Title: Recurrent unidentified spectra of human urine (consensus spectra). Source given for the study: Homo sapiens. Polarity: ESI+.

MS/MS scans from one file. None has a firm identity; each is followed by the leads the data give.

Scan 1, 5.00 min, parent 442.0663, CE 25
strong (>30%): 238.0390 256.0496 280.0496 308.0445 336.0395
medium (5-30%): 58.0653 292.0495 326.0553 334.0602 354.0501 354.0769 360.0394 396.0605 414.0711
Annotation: Reads as metal adduct ion. (p = 0.58)

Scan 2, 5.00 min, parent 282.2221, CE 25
strong (>30%): 282.2220 [C20H28N+ (precursor)]
weak (<5%): 134.0967 [C9H12N+ (C11H16 lost)] 151.0618 211.1359 [C15H17N+•]
Annotation: Likely formula C20H27N ([M+H]+, ion C20H28N+). (p = 0.89)

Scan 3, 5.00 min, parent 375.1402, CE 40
strong (>30%): 61.0399 108.0446 [C6H6NO+] 182.0815 [C9H12NO3+ (C6H11NO6 lost)]
medium (5-30%): 140.0709 [C7H10NO2+]
weak (<5%): 85.0287 121.0650 141.0185 150.0552 238.0039 295.0716
Annotation: Ion formula probably C15H23N2O9+. (p = 0.69)
